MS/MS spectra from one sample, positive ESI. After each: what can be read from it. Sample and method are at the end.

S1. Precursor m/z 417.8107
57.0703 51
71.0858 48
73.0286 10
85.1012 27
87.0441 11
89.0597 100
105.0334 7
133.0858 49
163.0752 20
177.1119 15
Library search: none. No formula scored well. Fragments with one fitting formula: 133.0858 C6H13O3+, 89.0597 C4H9O2+, 87.0441 C4H7O2+, 85.1012 C6H13+, 73.0286 C3H5O2+, 71.0858 C5H11+, 57.0703 C4H9+. Elutes at 418 s.

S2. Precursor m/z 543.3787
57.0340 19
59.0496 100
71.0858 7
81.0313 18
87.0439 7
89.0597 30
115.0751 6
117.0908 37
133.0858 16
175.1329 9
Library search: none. No formula scored well. Fragments with one fitting formula: 133.0858 C6H13O3+, 117.0908 C6H13O2+, 115.0751 C6H11O2+, 89.0597 C4H9O2+, 87.0439 C4H7O2+, 71.0858 C5H11+, 59.0496 C3H7O+, 57.0340 C3H5O+. Elutes at 453 s.

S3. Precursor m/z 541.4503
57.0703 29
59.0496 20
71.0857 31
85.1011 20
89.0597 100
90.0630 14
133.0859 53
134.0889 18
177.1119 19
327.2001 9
[M+NH4]+ of C28H58O8; a weak lead is CCCCCCCCCCCCCCOCCOCCOCCOCCOCCOCCOCCO or something close to it. Class: Organooxygen compounds. What was isolated is the M+1 isotope of that ion. Elutes at 459 s.

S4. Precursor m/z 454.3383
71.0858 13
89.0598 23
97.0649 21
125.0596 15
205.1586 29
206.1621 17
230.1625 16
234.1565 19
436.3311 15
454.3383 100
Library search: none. No formula scored well. Fragments with one fitting formula: 125.0596 C7H9O2+, 97.0649 C6H9O+, 89.0598 C4H9O2+, 71.0858 C5H11+. Elutes at 461 s.

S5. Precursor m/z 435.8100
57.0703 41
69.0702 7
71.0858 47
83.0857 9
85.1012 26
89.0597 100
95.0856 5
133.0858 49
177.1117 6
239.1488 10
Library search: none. No formula scored well. Fragments with one fitting formula: 133.0858 C6H13O3+, 95.0856 C7H11+, 89.0597 C4H9O2+, 85.1012 C6H13+, 83.0857 C6H11+, 71.0858 C5H11+, 69.0702 C5H9+, 57.0703 C4H9+. Elutes at 462 s.

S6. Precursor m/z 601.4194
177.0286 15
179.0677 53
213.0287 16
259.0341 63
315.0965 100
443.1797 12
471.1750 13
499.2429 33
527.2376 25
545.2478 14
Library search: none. Tentative formulas, best first: C31H63NaO7P+ 0.09. Elutes at 481 s.

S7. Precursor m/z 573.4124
177.0882 12 C9H14NaO2+
257.9691 7
275.8421 7
282.1596 7
284.8318 6
288.1422 6
312.7811 6
317.1716 100 C17H26NaO4+
411.4738 8
573.4181 32 C33H58NaO6+ precursor
Ion formula probably C33H58NaO6+. Elutes at 544 s.

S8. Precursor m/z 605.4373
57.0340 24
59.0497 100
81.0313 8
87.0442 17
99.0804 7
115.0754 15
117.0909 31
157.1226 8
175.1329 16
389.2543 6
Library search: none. Tentative formulas, best first: C31H61N2O9+ 0.49; C34H62NaO7+ 0.18. Fragments with one fitting formula: 157.1226 C9H17O2+, 117.0909 C6H13O2+, 115.0754 C6H11O2+, 99.0804 C6H11O+, 87.0442 C4H7O2+, 59.0497 C3H7O+, 57.0340 C3H5O+. Elutes at 609 s.

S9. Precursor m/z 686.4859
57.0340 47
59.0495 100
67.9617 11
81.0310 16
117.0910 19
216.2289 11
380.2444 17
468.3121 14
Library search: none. No formula scored well. Fragments with one fitting formula: 117.0910 C6H13O2+, 59.0495 C3H7O+, 57.0340 C3H5O+. Elutes at 688 s.

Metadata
MS platform: Q Exactive
Method: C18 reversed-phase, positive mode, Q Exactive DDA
Run type: blank
Project: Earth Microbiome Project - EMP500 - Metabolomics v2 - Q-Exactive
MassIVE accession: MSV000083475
